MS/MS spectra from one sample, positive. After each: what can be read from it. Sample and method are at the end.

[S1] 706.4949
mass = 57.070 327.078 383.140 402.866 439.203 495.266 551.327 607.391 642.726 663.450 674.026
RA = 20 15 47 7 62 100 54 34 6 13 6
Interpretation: Tentative formulas, best first: C44H69NO4P+ (score 0.22, explains 80%). By mass alone: 57.070 C4H9+. Observed at 8.3 min.

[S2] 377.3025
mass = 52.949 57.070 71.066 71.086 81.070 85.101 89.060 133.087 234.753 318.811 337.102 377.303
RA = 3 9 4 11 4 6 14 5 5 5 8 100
assignment = - [C4H9+] - [C5H11+] [C6H9+] [C6H13+] - - - - - [precursor]
Interpretation: Likely formula C22H42O3 ([M+Na]+, ion C22H42NaO3+). Another ion of the same compound would help confirm this. Estimated probability 0.83. Observed at 6.5 min.

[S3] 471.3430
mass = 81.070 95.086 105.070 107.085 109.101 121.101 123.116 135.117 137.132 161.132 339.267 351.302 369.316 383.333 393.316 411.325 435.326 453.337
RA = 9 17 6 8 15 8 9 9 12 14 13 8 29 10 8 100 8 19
assignment = [C6H9+] [C7H11+] [C8H9+] [C8H11+] [C8H13+] [C9H13+] [C9H15+] [C10H15+] [C10H17+] [C12H17+] - - [C26H41O+] - [C28H41O+] [C28H43O2+] - -
Interpretation: Tentative composition C28H48NaO4+. This scan alone may not settle the call. Estimated probability 0.90. Observed at 6.4 min.
Candidates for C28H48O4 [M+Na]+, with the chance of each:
  Typhasterol, CC(C)C(C)C(O)C(O)C(C)C1CCC2C3CC(=O)C4CC(O)CCC4(C)C3CCC12C, p=15%
  other, p=85%

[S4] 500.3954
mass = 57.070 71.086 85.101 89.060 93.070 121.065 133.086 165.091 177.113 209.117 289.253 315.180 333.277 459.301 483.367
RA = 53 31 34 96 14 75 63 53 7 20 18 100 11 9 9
assignment = [C4H9+] [C5H11+] [C6H13+] - [C7H9+] [C8H9O+] - [C10H13O2+] - [C12H17O3+] - [C16H27O6+] - - [C28H51O6+]
Interpretation: [M+NH4]+ of C28H50O6; a weak lead is CCCCCCCCCCCCc1ccc(OCCOCCOCCOCCOCCO)cc1 or something close to it. Class: Benzene and substituted derivatives. Estimated probability 0.51. Observed at 6.4 min.
Candidates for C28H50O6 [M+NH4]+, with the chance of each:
  CCCCCCCCCCCCc1ccc(OCCOCCOCCOCCOCCO)cc1, p=17%
  CCCCCCCCCC(C)(C)c1ccc(OCCOCCOCCOCCOCCO)cc1 (in silico), p=5%
  other, p=78%

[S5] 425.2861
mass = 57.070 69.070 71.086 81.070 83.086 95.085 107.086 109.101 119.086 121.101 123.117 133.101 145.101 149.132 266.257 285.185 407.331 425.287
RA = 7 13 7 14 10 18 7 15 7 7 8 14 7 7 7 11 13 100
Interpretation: By mass alone: 149.132 C11H17+, 145.101 C11H13+, 133.101 C10H13+, 123.117 C9H15+, 121.101 C9H13+, 119.086 C9H11+, 109.101 C8H13+, 107.086 C8H11+, 95.085 C7H11+, 83.086 C6H11+, 81.070 C6H9+, 71.086 C5H11+, 69.070 C5H9+. Observed at 6.5 min.

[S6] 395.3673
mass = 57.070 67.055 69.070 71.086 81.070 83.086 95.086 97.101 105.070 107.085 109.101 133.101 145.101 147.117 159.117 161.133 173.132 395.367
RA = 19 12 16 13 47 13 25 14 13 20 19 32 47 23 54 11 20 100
assignment = [C4H9+] [C5H7+] [C5H9+] [C5H11+] [C6H9+] [C6H11+] [C7H11+] [C7H13+] [C8H9+] [C8H11+] [C8H13+] [C10H13+] [C11H13+] [C11H15+] [C12H15+] [C12H17+] [C13H17+] [precursor]
Interpretation: Likely formula C29H50O2 ([M+H-2H2O]+, ion C29H47+). Class: Steroids and steroid derivatives. Estimated probability 0.86. Observed at 7.3 min.

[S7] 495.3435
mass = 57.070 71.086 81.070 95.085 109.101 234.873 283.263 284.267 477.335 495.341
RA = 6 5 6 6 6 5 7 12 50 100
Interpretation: Ion formula C30H48NaO4+; adduct and structure open. This scan alone may not settle the call. Observed at 6.7 min.

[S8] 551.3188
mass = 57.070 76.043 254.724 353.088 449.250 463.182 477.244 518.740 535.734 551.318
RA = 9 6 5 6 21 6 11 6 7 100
assignment = [C4H9+] - - - [C23H38NaO7+] - [C24H38NaO8+] - - [precursor]
Interpretation: Likely formula C28H48O9 ([M+Na]+, ion C28H48NaO9+). Another ion of the same compound would help confirm this. Estimated probability 0.81. Observed at 6.6 min.

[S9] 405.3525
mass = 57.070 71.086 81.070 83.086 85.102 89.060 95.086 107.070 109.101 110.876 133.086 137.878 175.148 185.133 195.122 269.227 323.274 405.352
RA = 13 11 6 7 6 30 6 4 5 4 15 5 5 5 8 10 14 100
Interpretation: By mass alone: 133.086 C6H13O3+, 109.101 C8H13+, 95.086 C7H11+, 89.060 C4H9O2+, 85.102 C6H13+, 83.086 C6H11+, 81.070 C6H9+, 71.086 C5H11+. Observed at 6.7 min.

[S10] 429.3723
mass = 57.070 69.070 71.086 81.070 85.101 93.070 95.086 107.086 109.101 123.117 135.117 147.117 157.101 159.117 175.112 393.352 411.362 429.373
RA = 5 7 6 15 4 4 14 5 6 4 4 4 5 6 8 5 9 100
assignment = [C4H9+] [C5H9+] [C5H11+] [C6H9+] [C6H13+] [C7H9+] [C7H11+] [C8H11+] [C8H13+] [C9H15+] [C10H15+] [C11H15+] [C12H13+] [C12H15+] [C12H15O+] [C29H45+] [C29H47O+] [precursor]
Interpretation: [M+H]+ of C29H48O2; a weak lead is CCC(CCC(C)C1CCC2C3C(=O)C=C4CC(O)CCC4(C)C3CCC12C)C(C)C or something close to it. Class: Steroids and steroid derivatives. Estimated probability 0.51. Observed at 7.4 min.
Candidates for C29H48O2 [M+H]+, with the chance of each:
  CCC(CCC(C)C1CCC2C3C(=O)C=C4CC(O)CCC4(C)C3CCC12C)C(C)C, p=29%
  Stigmastane-3,6-dione, CCC(CCC(C)C1CCC2C3CC(=O)C4CC(=O)CCC4(C)C3CCC12C)C(C)C, p=8%
  CCC(CCC(C)C1CCC2C3C(C=O)=C4CC(O)CCC4(C)C3CCC12C)C(C)C, p=4%
  CCC(CCC(C)C1CCC2C3C(=O)C(=O)C4CCCCC4(C)C3CCC12C)C(C)C, p=3%
  other, p=56%

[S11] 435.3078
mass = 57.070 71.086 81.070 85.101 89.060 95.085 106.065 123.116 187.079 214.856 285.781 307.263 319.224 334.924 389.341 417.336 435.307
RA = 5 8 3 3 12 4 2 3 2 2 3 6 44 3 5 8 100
assignment = [C4H9+] [C5H11+] [C6H9+] [C6H13+] - [C7H11+] - [C9H15+] - - - [C20H35O2+] [C18H32NaO3+] - - - [precursor]
Interpretation: Tentative composition C24H44NaO5+. This scan alone may not settle the call. Estimated probability 0.76. Observed at 6.4 min.
Candidates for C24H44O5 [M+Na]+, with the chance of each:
  CCCCCC=CCC=CCCCCCCCC(=O)OCCOCCOCCO, p=19%
  other, p=81%

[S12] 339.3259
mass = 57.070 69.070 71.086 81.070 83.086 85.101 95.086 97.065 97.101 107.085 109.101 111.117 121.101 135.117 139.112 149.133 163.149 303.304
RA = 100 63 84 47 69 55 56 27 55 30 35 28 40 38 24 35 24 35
assignment = [C4H9+] [C5H9+] [C5H11+] [C6H9+] [C6H11+] [C6H13+] [C7H11+] [C6H9O+] [C7H13+] [C8H11+] [C8H13+] [C8H15+] [C9H13+] [C10H15+] [C9H15O+] [C11H17+] [C12H19+] [C22H39+]
Interpretation: [M+H-H2O]+ of C22H44O3; a weak lead is 8-hydroxydocosanoic acid, CCCCCCCCCCCCCCC(O)CCCCCCC(=O)O or something close to it. Class: Fatty Acyls. Estimated probability 0.51. Observed at 6.7 min.

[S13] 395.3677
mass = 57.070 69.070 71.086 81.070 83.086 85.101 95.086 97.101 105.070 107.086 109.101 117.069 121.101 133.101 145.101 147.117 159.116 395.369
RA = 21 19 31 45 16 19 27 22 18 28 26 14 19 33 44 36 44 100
assignment = [C4H9+] [C5H9+] [C5H11+] [C6H9+] [C6H11+] [C6H13+] [C7H11+] [C7H13+] [C8H9+] [C8H11+] [C8H13+] [C9H9+] [C9H13+] [C10H13+] [C11H13+] [C11H15+] [C12H15+] [precursor]
Interpretation: Likely formula C29H50O2 ([M+H-2H2O]+, ion C29H47+). Class: Steroids and steroid derivatives. Estimated probability 0.84. Observed at 6.6 min.

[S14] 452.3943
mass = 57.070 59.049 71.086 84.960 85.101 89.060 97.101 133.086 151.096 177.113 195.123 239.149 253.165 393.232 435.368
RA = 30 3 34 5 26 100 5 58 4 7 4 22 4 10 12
assignment = [C4H9+] - [C5H11+] - [C6H13+] - [C7H13+] - [C6H15O4+] - [C8H19O5+] [C10H23O6+] [C11H25O6+] - [C24H51O6+]
Interpretation: [M+NH4]+ of C24H50O6; a weak lead is CCCCCCCCCCCCCCOCCOCCOCCOCCOCCO or something close to it. Class: Organooxygen compounds. Estimated probability 0.54. Observed at 6.5 min.
Candidates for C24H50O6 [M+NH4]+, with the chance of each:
  CCCCCCCCCCCCCCOCCOCCOCCOCCOCCO, p=54%
  other, p=46%

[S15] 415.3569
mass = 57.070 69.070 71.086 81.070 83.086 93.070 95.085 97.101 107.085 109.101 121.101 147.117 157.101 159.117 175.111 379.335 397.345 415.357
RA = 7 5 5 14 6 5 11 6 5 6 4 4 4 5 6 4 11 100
assignment = [C4H9+] [C5H9+] [C5H11+] [C6H9+] [C6H11+] [C7H9+] [C7H11+] [C7H13+] [C8H11+] [C8H13+] [C9H13+] [C11H15+] [C12H13+] [C12H15+] [C12H15O+] [C28H43+] - [precursor]
Interpretation: Likely formula C28H46O2 ([M+H]+, ion C28H47O2+). Class: Steroids and steroid derivatives. Estimated probability 0.81. Observed at 7.3 min.
Candidates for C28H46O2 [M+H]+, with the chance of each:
  7-Ketocampesterol, CC(C)C(C)CCC(C)C1CCC2C3C(=O)C=C4CC(O)CCC4(C)C3CCC12C, p=12%
  CC(C)C(C)CCC(C)C1CCC2C3C(C=O)=C4CC(O)CCC4(C)C3CCC12C, p=10%
  5a-Campestan-3,6-dion, CC(C)C(C)CCC(C)C1CCC2C3CC(=O)C4CC(=O)CCC4(C)C3CCC12C, p=4%
  CCC(CCCC1CCC2C3C(=O)C=C4CC(O)CCC4(C)C3CCC12C)C(C)C, p=4%
  CC(CCCC(C)(C)C)C1CCC2C3C(=O)C=C4CC(O)CCC4(C)C3CCC12C, p=3%
  other, p=67%

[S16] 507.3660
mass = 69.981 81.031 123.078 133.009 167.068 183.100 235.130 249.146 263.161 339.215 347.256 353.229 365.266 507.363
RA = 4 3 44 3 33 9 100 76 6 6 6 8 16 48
assignment = - - [C6H12NaO+] - [C7H12NaO3+] [C8H16NaO3+] [C12H20NaO3+] [C13H22NaO3+] [C14H24NaO3+] [C17H32NaO5+] [C20H36NaO3+] [C18H34NaO5+] [C20H38NaO4+] [precursor]
Interpretation: Tentative composition C28H52NaO6+. Estimated probability 0.50. Observed at 7.1 min.

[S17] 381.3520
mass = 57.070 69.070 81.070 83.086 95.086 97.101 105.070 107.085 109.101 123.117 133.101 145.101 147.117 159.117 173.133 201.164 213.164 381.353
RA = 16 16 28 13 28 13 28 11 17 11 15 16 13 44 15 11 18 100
assignment = [C4H9+] [C5H9+] [C6H9+] [C6H11+] [C7H11+] [C7H13+] [C8H9+] [C8H11+] [C8H13+] [C9H15+] [C10H13+] [C11H13+] [C11H15+] [C12H15+] [C13H17+] [C15H21+] [C16H21+] [precursor]
Interpretation: Likely formula C28H48O2 ([M+H-2H2O]+, ion C28H45+). Class: Steroids and steroid derivatives. Estimated probability 0.82. Observed at 6.7 min.

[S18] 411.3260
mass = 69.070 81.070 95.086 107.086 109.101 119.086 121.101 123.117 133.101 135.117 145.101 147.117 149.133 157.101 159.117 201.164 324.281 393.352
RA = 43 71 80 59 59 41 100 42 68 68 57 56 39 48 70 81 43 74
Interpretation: Tentative formulas, best first: C28H43O2+ (score 0.76, explains 94%). If C28H43O2+: main product ions: 201.164 C15H21+, 159.117 C12H15+, 157.101 C12H13+, 149.133 C11H17+, 147.117 C11H15+, 145.101 C11H13+, 135.117 C10H15+, 133.101 C10H13+, 123.117 C9H15+, 121.101 C9H13+, 119.086 C9H11+, 109.101 C8H13+, 107.086 C8H11+, 95.086 C7H11+, 81.070 C6H9+, 69.070 C5H9+. Observed at 6.7 min.

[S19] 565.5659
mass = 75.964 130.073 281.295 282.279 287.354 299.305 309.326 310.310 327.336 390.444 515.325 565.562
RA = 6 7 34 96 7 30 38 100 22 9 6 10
assignment = - - [C18H37N2+] [C18H36NO+] - [C18H39N2O+] [C20H41N2+] [C20H40NO+] [C20H43N2O+] - - [precursor]
Interpretation: [M+H]+ of C36H72N2O2; probably N-[2-(hexadecanoylamino)ethyl]octadecanamide, CCCCCCCCCCCCCCCCCC(=O)NCCNC(=O)CCCCCCCCCCCCCCC or a near isomer. Class: Fatty Acyls. Estimated probability 0.73. Observed at 7.9 min.
Candidates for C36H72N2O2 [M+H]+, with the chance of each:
  N-[2-(hexadecanoylamino)ethyl]octadecanamide, CCCCCCCCCCCCCCCCCC(=O)NCCNC(=O)CCCCCCCCCCCCCCC, p=73%
  other, p=27%

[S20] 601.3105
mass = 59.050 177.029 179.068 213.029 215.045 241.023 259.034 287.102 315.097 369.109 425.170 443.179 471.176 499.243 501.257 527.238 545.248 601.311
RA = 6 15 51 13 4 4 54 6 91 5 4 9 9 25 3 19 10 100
assignment = [C3H7O+] [C4H11NaO4P+] [C8H12NaO3+] [C7H11NaO4P+] [C7H13NaO4P+] [C8H11NaO5P+] [C8H13NaO6P+] [C11H21NaO5P+] [C12H21NaO6P+] - [C19H31NaO7P+] [C19H33NaO8P+] [C20H33NaO9P+] [C23H41NaO8P+] - [C24H41NaO9P+] [C24H43NaO10P+] [precursor]
Interpretation: Likely formula C28H51O10P ([M+Na]+, ion C28H51NaO10P+). Estimated probability 0.82. Observed at 6.5 min.

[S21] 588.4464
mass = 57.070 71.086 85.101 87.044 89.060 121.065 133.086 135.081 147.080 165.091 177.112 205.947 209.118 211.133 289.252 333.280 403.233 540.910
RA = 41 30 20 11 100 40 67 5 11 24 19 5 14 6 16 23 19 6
assignment = [C4H9+] [C5H11+] [C6H13+] [C4H7O2+] - [C8H9O+] - [C9H11O+] [C10H11O+] [C10H13O2+] - - [C12H17O3+] [C12H19O3+] [C20H33O+] - [C20H35O8+] -
Interpretation: [M+NH4]+ of C32H58O8; a weak lead is CCCCCCCCCCCCc1ccc(OCCOCCOCCOCCOCCOCCOCCO)cc1 or something close to it. Estimated probability 0.52. Observed at 6.3 min.
Candidates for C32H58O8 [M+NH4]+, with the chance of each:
  CCCCCCCCCCCCc1ccc(OCCOCCOCCOCCOCCOCCOCCO)cc1, p=9%
  CCCCCCCCCCC(C)c1ccc(OCCOCCOCCOCCOCCOCCOCCO)cc1 (in silico), p=3%
  other, p=88%

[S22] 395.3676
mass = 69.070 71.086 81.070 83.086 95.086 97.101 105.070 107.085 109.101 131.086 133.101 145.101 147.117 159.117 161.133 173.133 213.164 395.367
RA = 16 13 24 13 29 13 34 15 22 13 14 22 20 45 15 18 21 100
assignment = [C5H9+] [C5H11+] [C6H9+] [C6H11+] [C7H11+] [C7H13+] [C8H9+] [C8H11+] [C8H13+] [C10H11+] [C10H13+] [C11H13+] [C11H15+] [C12H15+] [C12H17+] [C13H17+] [C16H21+] [precursor]
Interpretation: Likely formula C29H50O2 ([M+H-2H2O]+, ion C29H47+). Class: Steroids and steroid derivatives. Estimated probability 0.86. Observed at 6.9 min.

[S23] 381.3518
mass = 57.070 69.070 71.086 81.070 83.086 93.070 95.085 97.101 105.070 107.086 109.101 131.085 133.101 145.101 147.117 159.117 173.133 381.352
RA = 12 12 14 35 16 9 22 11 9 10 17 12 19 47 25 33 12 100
assignment = [C4H9+] [C5H9+] [C5H11+] [C6H9+] [C6H11+] [C7H9+] [C7H11+] [C7H13+] [C8H9+] [C8H11+] [C8H13+] [C10H11+] [C10H13+] [C11H13+] [C11H15+] [C12H15+] [C13H17+] [precursor]
Interpretation: Likely formula C28H48O2 ([M+H-2H2O]+, ion C28H45+). Class: Steroids and steroid derivatives. Estimated probability 0.82. Observed at 7.1 min.

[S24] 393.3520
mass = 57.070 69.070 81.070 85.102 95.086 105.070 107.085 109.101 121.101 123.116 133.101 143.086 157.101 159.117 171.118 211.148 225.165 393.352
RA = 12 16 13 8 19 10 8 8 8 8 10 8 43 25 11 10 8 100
assignment = [C4H9+] [C5H9+] [C6H9+] [C6H13+] [C7H11+] [C8H9+] [C8H11+] [C8H13+] [C9H13+] [C9H15+] [C10H13+] [C11H11+] [C12H13+] [C12H15+] [C13H15+] [C16H19+] [C17H21+] [precursor]
Interpretation: Tentative composition C29H45+. Another ion of the same compound would help confirm this. Estimated probability 0.85. Observed at 6.6 min.

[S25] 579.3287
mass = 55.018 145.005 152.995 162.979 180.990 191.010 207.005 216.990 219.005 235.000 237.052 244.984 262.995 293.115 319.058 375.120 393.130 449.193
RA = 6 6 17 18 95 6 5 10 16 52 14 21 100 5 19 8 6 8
assignment = [C3H3O+] [C5H6O3P+] [C3H6O5P+] [C4H4O5P+] [C4H6O6P+] [C6H8O5P+] [C6H8O6P+] [C7H6O6P+] [C7H8O6P+] [C7H8O7P+] [C8H14O6P+] [C8H6O7P+] [C8H8O8P+] [C12H22O6P+] - - [C16H26O9P+] [C20H34O9P+]
Interpretation: Likely formula C28H51O10P ([M+H]+, ion C28H52O10P+). Estimated probability 0.86. Observed at 6.5 min.
Candidates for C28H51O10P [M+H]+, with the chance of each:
  CCCCOC(=O)CC(C(=O)OCCCC)P(=O)(OCCCC)C(CC(=O)OCCCC)C(=O)OCCCC (in silico), p=18%
  other, p=82%

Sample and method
Organism: Homo sapiens
MS platform: Q Exactive
Sample metadata: clinical group: Staphylococcus aureus device infection; method: C18 reverse phase, positive ESI, Q Exactive; extract: ethanol-water (1:1); material: skin swab; time: day 19; treatment: bacteriophage therapy with antibiotics
Data set: Bacteriophage
